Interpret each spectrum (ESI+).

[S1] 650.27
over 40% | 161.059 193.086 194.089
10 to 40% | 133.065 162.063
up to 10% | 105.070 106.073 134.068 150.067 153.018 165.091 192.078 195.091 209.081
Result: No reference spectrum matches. No confident formula. Small ions: 133.065 C9H9O+, 105.070 C8H9+. Elutes at 2.9 min.

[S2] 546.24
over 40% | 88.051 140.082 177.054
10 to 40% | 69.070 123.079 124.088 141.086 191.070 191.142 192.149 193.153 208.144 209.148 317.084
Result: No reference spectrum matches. No confident formula. Small ions: 140.082 C6H10N3O+, 69.070 C5H9+. Elutes at 2.8 min.

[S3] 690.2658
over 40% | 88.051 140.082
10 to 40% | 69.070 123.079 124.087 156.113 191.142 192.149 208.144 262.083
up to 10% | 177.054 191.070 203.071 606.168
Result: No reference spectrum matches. No confident formula. Small ions: 156.113 C7H14N3O+, 140.082 C6H10N3O+, 124.087 C6H10N3+, 69.070 C5H9+. Elutes at 2.9 min.

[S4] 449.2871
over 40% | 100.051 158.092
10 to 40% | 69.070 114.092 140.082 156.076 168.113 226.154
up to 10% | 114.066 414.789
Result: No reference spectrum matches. No confident formula. Small ions: 168.113 C8H14N3O+, 158.092 C6H12N3O2+, 156.076 C6H10N3O2+, 140.082 C6H10N3O+, 114.092 C6H12NO+, 100.051 C3H6N3O+, 69.070 C5H9+. Elutes at 2.9 min.

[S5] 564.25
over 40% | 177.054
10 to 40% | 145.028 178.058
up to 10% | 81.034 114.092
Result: Ion formula probably C29H39O11+. What was isolated is the M+1 isotope of that ion. Confidence 0.53. Elutes at 2.8 min.

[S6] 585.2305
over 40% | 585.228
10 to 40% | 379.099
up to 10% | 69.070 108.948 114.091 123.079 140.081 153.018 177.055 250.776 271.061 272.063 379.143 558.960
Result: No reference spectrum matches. No confident formula. Small ions: 114.091 C6H12NO+, 69.070 C5H9+. Elutes at 2.8 min.

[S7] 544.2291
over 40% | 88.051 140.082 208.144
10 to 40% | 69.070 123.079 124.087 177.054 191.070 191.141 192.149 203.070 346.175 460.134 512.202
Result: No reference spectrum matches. No confident formula. Small ions: 140.082 C6H10N3O+, 124.087 C6H10N3+, 69.070 C5H9+. Elutes at 2.8 min.

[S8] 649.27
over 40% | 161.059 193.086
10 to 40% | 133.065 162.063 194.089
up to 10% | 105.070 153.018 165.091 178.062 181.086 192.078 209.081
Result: Ion formula probably C32H42NO13+. What was isolated is the M+1 isotope of that ion. Confidence 0.79. Elutes at 2.9 min.

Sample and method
Source: Euphorbiaceae
Mass spectrometer: Q-Exactive Plus
Preparation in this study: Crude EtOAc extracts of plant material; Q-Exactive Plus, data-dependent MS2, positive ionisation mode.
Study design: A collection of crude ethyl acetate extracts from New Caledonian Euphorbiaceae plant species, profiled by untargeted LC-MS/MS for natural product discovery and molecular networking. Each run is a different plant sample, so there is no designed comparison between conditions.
Material: plant crude extract
Extract: ethyl acetate
Setting: New Caledonia
Method: Q-Exactive Plus, ddMS2, positive mode
Data set: New Caledonian Euphorbiaceae part1
Keywords: euphorbiaceae, new-caledonia
